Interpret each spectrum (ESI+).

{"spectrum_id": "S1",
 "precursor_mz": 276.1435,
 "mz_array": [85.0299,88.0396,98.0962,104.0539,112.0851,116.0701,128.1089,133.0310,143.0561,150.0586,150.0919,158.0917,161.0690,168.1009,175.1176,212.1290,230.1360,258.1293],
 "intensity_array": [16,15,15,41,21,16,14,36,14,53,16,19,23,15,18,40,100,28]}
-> Ion formula probably C12H22NO6+. Retention 0.4 min.

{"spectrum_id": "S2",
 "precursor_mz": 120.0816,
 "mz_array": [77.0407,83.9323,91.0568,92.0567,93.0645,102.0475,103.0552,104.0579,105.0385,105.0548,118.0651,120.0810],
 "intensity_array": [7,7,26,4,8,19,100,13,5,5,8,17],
 "ion": ["C6H5+","","","","","","C8H7+","","","","","precursor"]}
-> Ion formula C8H10N+; adduct and structure open. This scan alone may not settle the call. Estimated probability 0.97. Retention 0.5 min.

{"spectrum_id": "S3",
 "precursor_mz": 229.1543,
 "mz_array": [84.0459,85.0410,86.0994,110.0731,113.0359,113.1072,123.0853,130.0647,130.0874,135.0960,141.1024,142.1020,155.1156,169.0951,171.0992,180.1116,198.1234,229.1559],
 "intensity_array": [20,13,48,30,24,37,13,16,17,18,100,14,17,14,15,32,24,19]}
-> Ion formula C11H21N2O3+; adduct and structure open. This scan alone may not settle the call. Retention 0.7 min.

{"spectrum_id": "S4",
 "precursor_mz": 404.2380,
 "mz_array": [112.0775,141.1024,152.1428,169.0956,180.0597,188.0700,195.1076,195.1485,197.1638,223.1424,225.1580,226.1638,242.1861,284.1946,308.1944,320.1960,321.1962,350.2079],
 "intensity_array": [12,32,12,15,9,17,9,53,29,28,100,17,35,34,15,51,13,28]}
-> Losses from the precursor: 3 H2O to 350.2079, C6H10O5 to 242.1861. Retention 0.8 min.

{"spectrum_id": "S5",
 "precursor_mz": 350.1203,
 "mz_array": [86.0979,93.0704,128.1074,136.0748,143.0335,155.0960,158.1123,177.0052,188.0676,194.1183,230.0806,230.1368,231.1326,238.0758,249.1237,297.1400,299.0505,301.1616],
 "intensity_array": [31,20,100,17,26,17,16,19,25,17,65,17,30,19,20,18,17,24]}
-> Losses from the precursor: C6H10O5 to 188.0676. Small ions: 86.0979 C5H12N+. Retention 0.8 min.

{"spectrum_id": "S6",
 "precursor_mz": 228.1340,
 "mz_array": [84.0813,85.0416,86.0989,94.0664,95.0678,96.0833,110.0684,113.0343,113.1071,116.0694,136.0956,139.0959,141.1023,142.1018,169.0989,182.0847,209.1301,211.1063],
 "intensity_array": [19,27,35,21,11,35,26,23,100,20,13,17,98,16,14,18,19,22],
 "ion": ["C5H10N+","C3H5N2O+","","C6H8N+","","","","C4H5N2O2+","C6H13N2+","C5H10NO2+","C5H14NO3+","","C7H13N2O+","","C8H13N2O2+","","","C10H15N2O3+"]}
-> C10H18N3O3+; most likely C10H17N3O3 as [M+H]+. No structure assigned. Estimated probability 0.89. Retention 0.8 min.
Candidates for C10H17N3O3 [M+H]+, with the chance of each: CC(C)CC1NC(=O)C(CC(N)=O)NC1=O 13%; Cordycedipeptide A, CCC(C)C1NC(=O)C(CC(N)=O)NC1=O 13%; something else 74%

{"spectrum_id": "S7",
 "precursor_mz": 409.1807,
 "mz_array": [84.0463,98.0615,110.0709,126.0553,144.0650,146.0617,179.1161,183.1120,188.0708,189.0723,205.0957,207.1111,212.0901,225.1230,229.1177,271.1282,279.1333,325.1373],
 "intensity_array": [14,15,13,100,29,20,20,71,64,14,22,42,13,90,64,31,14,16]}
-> Losses from the precursor: C6H12O6 to 229.1177. Small ions: 84.0463 C4H6NO+. Formula candidates: C16H29N2O10+, score 0.20. Retention 0.9 min.

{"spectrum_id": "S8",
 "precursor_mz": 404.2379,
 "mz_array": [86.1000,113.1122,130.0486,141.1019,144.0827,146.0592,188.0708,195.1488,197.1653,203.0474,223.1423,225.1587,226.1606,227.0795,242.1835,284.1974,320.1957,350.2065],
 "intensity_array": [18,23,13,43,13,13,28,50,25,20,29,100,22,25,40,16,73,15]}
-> Losses from the precursor: 3 H2O to 350.2065, C6H10O5 to 242.1835. Retention 0.9 min.

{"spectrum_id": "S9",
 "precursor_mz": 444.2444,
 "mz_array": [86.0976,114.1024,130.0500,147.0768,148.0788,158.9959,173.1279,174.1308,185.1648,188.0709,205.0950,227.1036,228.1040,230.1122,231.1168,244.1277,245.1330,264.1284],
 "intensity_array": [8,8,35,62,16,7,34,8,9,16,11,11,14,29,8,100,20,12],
 "ion": ["C5H12N+","C5H12N3+","C5H8NO3+","C5H11N2O3+","","","C8H17N2O2+","","C10H21N2O+","C11H10NO2+","C6H13N4O4+","C10H15N2O4+","C14H14NO2+","","","","","C8H18N5O5+"]}
-> C19H34N5O7+; most likely C19H33N5O7 as [M+H]+. No structure assigned. Estimated probability 0.90. Retention 1.0 min.
Candidates for C19H33N5O7 [M+H]+, with the chance of each: CCC(C)C(NC(=O)C(N)CO)C(=O)N1CCCC1C(=O)NC(CCC(N)=O)C(=O)O (in silico) 7%; CC(C)CC(NC(=O)C(N)CO)C(=O)N1CCCC1C(=O)NC(CCC(N)=O)C(=O)O (in silico) 5%; something else 88%

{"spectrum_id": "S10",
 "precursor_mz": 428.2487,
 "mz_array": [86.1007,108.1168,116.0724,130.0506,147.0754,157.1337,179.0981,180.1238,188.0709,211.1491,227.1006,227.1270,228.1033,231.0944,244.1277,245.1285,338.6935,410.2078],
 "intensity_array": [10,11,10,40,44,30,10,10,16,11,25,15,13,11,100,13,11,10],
 "ion": ["","","C5H10NO2+","C5H8NO3+","","C8H17N2O+","","","C11H10NO2+","C16H19+","C5H15N4O6+","","C14H14NO2+","C16H11N2+","","","",""]}
-> C19H34N5O6+; most likely C19H33N5O6 as [M+H]+. No structure assigned. This scan alone may not settle the call. Estimated probability 0.87. Retention 1.1 min.
Candidates for C19H33N5O6 [M+H]+, with the chance of each: CC(C)CC(NC(=O)C(C)N)C(=O)N1CCCC1C(=O)NC(CCC(N)=O)C(=O)O (in silico) 11%; CCC(C)C(NC(=O)C(C)N)C(=O)N1CCCC1C(=O)NC(CCC(N)=O)C(=O)O (in silico) 6%; something else 83%

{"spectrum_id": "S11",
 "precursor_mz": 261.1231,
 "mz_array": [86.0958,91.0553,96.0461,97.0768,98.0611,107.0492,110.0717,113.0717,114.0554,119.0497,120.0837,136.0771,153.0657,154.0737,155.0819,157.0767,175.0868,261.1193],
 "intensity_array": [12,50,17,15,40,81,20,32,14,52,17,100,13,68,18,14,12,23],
 "ion": ["C5H12N+","C7H7+","C5H6NO+","C5H9N2+","C5H8NO+","C7H7O+","","C5H9N2O+","C5H8NO2+","C8H7O+","","C8H10NO+","C7H9N2O2+","","C7H11N2O2+","C10H9N2+","C10H11N2O+",""]}
-> Likely cyclo(tyrosyl-prolyl), O=C1NC(Cc2ccc(O)cc2)C(=O)N2CCCC12 or a close isomer (C14H16N2O3, [M+H]+). Class: Carboxylic acids and derivatives. Estimated probability 0.82. Retention 1.2 min.
Candidates for C14H16N2O3 [M+H]+, with the chance of each: cyclo(tyrosyl-prolyl), O=C1NC(Cc2ccc(O)cc2)C(=O)N2CCCC12 82%; O=C1NC2CCCN(C2=O)C1Cc1ccc(O)cc1 8%; something else 10%

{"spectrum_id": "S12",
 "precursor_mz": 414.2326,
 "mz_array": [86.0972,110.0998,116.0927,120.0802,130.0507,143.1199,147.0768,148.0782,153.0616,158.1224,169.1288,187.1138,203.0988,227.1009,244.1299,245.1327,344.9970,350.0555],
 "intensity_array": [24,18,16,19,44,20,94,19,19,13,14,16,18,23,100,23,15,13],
 "ion": ["C5H12N+","","","C8H10N+","C5H8NO3+","C7H15N2O+","C5H11N2O3+","","","","","C13H15O+","","","C10H18N3O4+","","",""]}
-> C18H32N5O6+; most likely C18H31N5O6 as [M+H]+. No structure assigned. This scan alone may not settle the call. Estimated probability 0.87. Retention 1.3 min.
Candidates for C18H31N5O6 [M+H]+, with the chance of each: CCC(C)C(NC(=O)CN)C(=O)N1CCCC1C(=O)NC(CCC(N)=O)C(=O)O (in silico) 9%; CC(C)CC(NC(=O)CN)C(=O)N1CCCC1C(=O)NC(CCC(N)=O)C(=O)O (in silico) 8%; something else 83%

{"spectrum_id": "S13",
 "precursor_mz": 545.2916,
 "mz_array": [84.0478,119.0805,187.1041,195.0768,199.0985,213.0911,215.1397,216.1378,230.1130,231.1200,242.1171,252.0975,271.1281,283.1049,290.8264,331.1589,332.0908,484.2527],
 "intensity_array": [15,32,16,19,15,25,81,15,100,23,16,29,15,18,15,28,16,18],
 "ion": ["","","","C9H11N2O3+","","","C10H19N2O3+","C14H18NO+","","","","","","","","","",""]}
-> C23H41N6O9+; most likely C23H40N6O9 as [M+H]+. No structure assigned. This scan alone may not settle the call. Estimated probability 0.91. Retention 1.3 min.
Candidates for C23H40N6O9 [M+H]+, with the chance of each: CC(C)C(NC(=O)C1CCCN1C(=O)C(NC(=O)C(CCC(N)=O)NC(=O)C(N)C(C)O)C(C)O)C(=O)O (in silico) 19%; something else 81%

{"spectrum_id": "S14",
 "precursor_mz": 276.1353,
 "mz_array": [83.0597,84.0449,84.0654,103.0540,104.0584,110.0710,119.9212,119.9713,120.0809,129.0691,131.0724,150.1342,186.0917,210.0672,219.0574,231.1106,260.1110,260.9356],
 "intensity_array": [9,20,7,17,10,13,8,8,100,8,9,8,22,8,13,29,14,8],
 "ion": ["C4H7N2+","C4H6NO+","","C8H7+","","C5H8N3+","","","C8H10N+","C10H9+","C6H11O3+","","C12H12NO+","C12H8N3O+","","","",""]}
-> C14H18N3O3+; most likely C14H17N3O3 as [M+H]+. No structure assigned. This scan alone may not settle the call. Estimated probability 0.74. Retention 1.3 min.

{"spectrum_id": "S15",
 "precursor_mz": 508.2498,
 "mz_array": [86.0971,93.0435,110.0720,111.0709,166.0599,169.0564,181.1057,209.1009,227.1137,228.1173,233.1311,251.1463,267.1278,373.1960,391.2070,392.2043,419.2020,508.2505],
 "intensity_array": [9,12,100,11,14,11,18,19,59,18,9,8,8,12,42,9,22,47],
 "ion": ["C5H12N+","C5H5N2+","C5H8N3+","","","","","","","","","","","","","","C19H27N6O5+","precursor"]}
-> C22H34N7O7+; most likely C22H33N7O7 as [M+H]+. No structure assigned. Estimated probability 0.86. Retention 1.3 min.
Candidates for C22H33N7O7 [M+H]+, with the chance of each: CC(C)CC(NC(=O)CNC(=O)C1CCC(=O)N1)C(=O)NC(Cc1cnc[nH]1)C(=O)NC(C)C(=O)O (in silico) 7%; CCC(C)C(NC(=O)CNC(=O)C1CCC(=O)N1)C(=O)NC(Cc1cnc[nH]1)C(=O)NC(C)C(=O)O (in silico) 5%; something else 88%

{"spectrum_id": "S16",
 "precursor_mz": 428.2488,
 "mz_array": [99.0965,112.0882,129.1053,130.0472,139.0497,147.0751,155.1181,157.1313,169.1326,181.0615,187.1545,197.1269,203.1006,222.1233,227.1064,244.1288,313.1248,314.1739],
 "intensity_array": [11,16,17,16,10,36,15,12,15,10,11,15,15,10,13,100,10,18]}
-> Small ions: 147.0751 C5H11N2O3+. Retention 1.4 min.

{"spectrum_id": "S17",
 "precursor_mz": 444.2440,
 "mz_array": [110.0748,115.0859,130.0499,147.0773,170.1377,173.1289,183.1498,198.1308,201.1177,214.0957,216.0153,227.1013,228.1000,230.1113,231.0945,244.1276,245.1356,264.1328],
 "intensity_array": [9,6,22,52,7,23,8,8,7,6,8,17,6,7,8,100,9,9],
 "ion": ["","C5H11N2O+","C5H8NO3+","C5H11N2O3+","","C8H17N2O2+","C10H19N2O+","C14H16N+","","","","","C9H14N3O4+","","","","",""]}
-> C19H34N5O7+; most likely C19H33N5O7 as [M+H]+. No structure assigned. This scan alone may not settle the call. Estimated probability 0.78. Retention 1.4 min.

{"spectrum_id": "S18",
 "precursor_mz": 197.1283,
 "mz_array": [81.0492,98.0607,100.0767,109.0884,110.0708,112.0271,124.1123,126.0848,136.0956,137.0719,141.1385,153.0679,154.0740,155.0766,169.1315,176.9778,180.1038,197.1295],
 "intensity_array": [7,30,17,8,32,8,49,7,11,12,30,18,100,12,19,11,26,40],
 "ion": ["","C5H8NO+","C5H10NO+","","","","C8H14N+","","","C7H9N2O+","C8H17N2+","C7H9N2O2+","","","","","C10H14NO2+","precursor"]}
-> C10H17N2O2+; most likely C10H16N2O2 as [M+H]+. No structure assigned. Estimated probability 0.74. Retention 1.4 min.
Candidates for C10H16N2O2 [M+H]+, with the chance of each: CCCC1NC(=O)C2CCCN2C1=O 19%; 3-propan-2-yl-1-prop-2-enylpiperazine-2,5-dione, C=CCN1CC(=O)NC(C(C)C)C1=O 4%; something else 77%

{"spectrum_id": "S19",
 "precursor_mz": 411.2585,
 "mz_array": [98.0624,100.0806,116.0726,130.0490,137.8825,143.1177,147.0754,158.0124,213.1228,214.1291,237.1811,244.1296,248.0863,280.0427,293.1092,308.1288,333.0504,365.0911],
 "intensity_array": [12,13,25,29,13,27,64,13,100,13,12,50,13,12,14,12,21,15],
 "ion": ["","","C5H10NO2+","","","C7H15N2O+","C5H11N2O3+","","C10H17N2O3+","","C10H25N2O4+","C10H18N3O4+","","","","","",""]}
-> [M+H]+ of C20H34N4O5; a weak lead is CC(C)C(N)C(=O)NC(C(=O)N1CCCC1C(=O)N1CCCC1C(=O)O)C(C)C or something close to it. This scan alone may not settle the call. Estimated probability 0.59. Retention 1.5 min.
Candidates for C20H34N4O5 [M+H]+, with the chance of each: CC(C)C(N)C(=O)NC(C(=O)N1CCCC1C(=O)N1CCCC1C(=O)O)C(C)C 59%; something else 41%

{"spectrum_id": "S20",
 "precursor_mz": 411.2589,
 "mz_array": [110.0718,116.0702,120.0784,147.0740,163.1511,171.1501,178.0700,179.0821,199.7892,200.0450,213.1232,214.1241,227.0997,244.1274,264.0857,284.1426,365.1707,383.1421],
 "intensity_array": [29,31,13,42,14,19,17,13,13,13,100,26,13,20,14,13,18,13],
 "ion": ["C5H8N3+","C5H10NO2+","","","","C9H19N2O+","","C9H11N2O2+","","C10H6N3O2+","C10H17N2O3+","","","C10H18N3O4+","","","",""]}
-> [M+H]+ of C20H34N4O5; a weak lead is CC(C)C(N)C(=O)NC(C(=O)N1CCCC1C(=O)N1CCCC1C(=O)O)C(C)C or something close to it. This scan alone may not settle the call. Estimated probability 0.69. Retention 1.6 min.
Candidates for C20H34N4O5 [M+H]+, with the chance of each: CC(C)C(N)C(=O)NC(C(=O)N1CCCC1C(=O)N1CCCC1C(=O)O)C(C)C 69%; something else 31%

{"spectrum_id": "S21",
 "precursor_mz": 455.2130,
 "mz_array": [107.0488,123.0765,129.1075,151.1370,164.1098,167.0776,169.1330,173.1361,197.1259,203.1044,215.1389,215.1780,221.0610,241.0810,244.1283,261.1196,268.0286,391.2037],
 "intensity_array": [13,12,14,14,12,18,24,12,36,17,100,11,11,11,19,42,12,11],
 "ion": ["C7H7O+","C3H11N2O3+","","","","","C9H17N2O+","","C5H17N4O4+","C8H15N2O4+","C10H19N2O3+","","C15H9O2+","","C10H18N3O4+","C9H17N4O5+","",""]}
-> C20H31N4O8+; most likely C20H30N4O8 as [M+H]+. No structure assigned. This scan alone may not settle the call. Estimated probability 0.82. Retention 1.6 min.
Candidates for C20H30N4O8 [M+H]+, with the chance of each: CC(C)C(NC(=O)C1CCCN1C(=O)C(CCC(=O)O)NC(=O)C1CCC(=O)N1)C(=O)O (in silico) 11%; something else 89%

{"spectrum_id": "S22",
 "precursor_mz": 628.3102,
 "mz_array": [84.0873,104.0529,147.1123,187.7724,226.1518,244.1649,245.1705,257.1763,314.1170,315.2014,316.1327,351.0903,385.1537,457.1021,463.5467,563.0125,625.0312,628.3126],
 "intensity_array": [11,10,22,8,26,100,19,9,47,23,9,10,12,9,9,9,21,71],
 "ion": ["","C4H10NS+","C6H15N2O2+","","C6H20N5O4+","C11H22N3O3+","","","","","","","","","","","","precursor"]}
-> C27H46N7O8S+; most likely C27H45N7O8S as [M+H]+. No structure assigned. This scan alone may not settle the call. Estimated probability 0.86. Retention 1.7 min.
Candidates for C27H45N7O8S [M+H]+, with the chance of each: CSCCC(NC(=O)C(C)NC(=O)C1CCC(=O)N1)C(=O)NC(C)C(=O)N1CCCC1C(=O)NC(CCCCN)C(=O)O (in silico) 16%; something else 84%

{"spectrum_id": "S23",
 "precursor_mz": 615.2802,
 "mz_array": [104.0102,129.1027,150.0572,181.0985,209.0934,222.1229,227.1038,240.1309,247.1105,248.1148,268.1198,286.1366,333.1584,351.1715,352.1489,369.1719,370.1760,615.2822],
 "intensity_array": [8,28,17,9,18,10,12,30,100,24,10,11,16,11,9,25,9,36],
 "ion": ["","C6H13N2O+","","C9H13N2O2+","C10H13N2O3+","","","","","","","","","","","","","precursor"]}
-> C26H43N6O9S+; most likely C26H42N6O9S as [M+H]+. No structure assigned. Class: Polypeptides. This scan alone may not settle the call. Estimated probability 0.87. Retention 1.8 min.
Candidates for C26H42N6O9S [M+H]+, with the chance of each: CSCCC(NC(=O)C1CCCN1C(=O)C(CCC(=O)O)NC(=O)C(CCCCN)NC(=O)C1CCC(=O)N1)C(=O)O (in silico) 19%; something else 81%

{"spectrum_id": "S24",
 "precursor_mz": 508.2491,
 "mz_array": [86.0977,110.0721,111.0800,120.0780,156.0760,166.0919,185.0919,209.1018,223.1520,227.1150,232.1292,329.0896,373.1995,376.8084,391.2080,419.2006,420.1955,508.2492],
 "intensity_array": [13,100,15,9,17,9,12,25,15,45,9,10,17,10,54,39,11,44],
 "ion": ["C5H12N+","C5H8N3+","C7H11O+","C3H10N3O2+","","","C8H13N2O3+","","C6H19N6O3+","","","","","","C18H27N6O4+","C19H27N6O5+","","precursor"]}
-> C22H34N7O7+; most likely C22H33N7O7 as [M+H]+. No structure assigned. This scan alone may not settle the call. Estimated probability 0.77. Retention 1.9 min.
Candidates for C22H33N7O7 [M+H]+, with the chance of each: CCC(C)C(NC(=O)CNC(=O)C1CCC(=O)N1)C(=O)NC(Cc1cnc[nH]1)C(=O)NC(C)C(=O)O (in silico) 15%; something else 85%

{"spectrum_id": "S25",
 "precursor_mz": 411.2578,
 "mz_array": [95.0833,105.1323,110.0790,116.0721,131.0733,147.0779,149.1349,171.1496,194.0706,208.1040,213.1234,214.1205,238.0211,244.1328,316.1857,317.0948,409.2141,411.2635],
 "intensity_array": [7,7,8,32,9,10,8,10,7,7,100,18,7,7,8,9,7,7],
 "ion": ["","","","C5H10NO2+","","C5H11N2O3+","C11H17+","C9H19N2O+","C12H8N3+","","C10H17N2O3+","C9H16N3O3+","","C10H18N3O4+","C14H26N3O5+","","","precursor"]}
-> C20H35N4O5+; most likely C20H34N4O5 as [M+H]+. No structure assigned. This scan alone may not settle the call. Estimated probability 0.75. Retention 1.9 min.
Candidates for C20H34N4O5 [M+H]+, with the chance of each: CC(C)C(N)C(=O)NC(C(=O)N1CCCC1C(=O)N1CCCC1C(=O)O)C(C)C 36%; something else 64%

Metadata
Mass spectrometer: maxis
Preparation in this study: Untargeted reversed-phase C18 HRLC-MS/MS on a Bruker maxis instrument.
Medium: RPMI
Run type: medium control
Dataset: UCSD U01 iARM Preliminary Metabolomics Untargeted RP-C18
Tags: UCSD U01
